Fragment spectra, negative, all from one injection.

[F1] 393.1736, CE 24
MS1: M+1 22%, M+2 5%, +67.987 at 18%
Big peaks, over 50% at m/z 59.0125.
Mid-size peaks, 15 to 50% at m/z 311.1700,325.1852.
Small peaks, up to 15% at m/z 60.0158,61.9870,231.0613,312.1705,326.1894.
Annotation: Tentative composition C19H30NaO5S-. Another ion of the same compound would help confirm this. Observed at 817 s.

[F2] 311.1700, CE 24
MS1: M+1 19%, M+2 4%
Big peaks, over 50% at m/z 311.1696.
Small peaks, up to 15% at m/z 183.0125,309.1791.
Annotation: C17H27O3S-; most likely C17H28O3S as [M-H]-. No structure assigned. This scan alone may not settle the call. (p = 0.91). Observed at 829 s.

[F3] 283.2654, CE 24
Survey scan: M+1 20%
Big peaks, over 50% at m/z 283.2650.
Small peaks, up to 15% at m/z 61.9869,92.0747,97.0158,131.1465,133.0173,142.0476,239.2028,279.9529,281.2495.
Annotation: Composition C18H35O2-; not identified further. May be an in-source fragment. Observed at 829 s.

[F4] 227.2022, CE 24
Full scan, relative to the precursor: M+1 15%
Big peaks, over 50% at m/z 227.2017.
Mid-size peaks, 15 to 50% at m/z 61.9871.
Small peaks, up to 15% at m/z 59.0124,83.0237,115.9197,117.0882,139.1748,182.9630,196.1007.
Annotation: Composition C14H27O2-; not identified further. May be an in-source fragment. Observed at 823 s.

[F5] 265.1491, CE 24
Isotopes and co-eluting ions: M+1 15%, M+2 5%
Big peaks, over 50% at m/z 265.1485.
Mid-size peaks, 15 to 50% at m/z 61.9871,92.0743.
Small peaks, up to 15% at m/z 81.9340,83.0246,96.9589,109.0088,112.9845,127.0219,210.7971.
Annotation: Composition C12H25O4S-; not identified further. This scan alone may not settle the call. Observed at 825 s.

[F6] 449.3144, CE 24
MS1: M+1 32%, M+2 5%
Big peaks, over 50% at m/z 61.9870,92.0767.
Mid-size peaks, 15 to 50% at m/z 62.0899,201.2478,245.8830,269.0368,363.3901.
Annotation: Tentative composition C23H45O8-. May be an in-source fragment. Some main peaks are unassigned, so the spectrum may be mixed. Observed at 829 s.

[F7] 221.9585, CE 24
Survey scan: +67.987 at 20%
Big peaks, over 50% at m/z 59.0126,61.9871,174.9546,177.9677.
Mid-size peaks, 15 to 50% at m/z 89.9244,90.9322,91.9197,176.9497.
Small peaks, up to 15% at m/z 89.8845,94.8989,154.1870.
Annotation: Reads as inorganic or metal-containing ion. (p = 0.80). Observed at 828 s.

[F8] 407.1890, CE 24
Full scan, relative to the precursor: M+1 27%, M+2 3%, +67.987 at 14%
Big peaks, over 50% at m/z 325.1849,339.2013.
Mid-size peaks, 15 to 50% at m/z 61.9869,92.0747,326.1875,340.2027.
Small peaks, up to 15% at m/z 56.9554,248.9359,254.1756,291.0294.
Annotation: Tentative composition C20H32NaO5S-. Another ion of the same compound would help confirm this. Observed at 829 s.

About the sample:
Sample origin: Homo sapiens
Instrument: Thermo Q Exactive Orbitrap
Preparation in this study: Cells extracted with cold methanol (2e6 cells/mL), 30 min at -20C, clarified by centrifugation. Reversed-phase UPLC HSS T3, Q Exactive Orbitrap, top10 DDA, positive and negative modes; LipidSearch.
This injection: material: cultured cells; strain: mobilized peripheral blood CD34+ cells; chromatography: Reversed phase; ACQUITY UPLC HSS T3 (150 x 2.1mm,1.8um); group: mPB-CD34+
Title: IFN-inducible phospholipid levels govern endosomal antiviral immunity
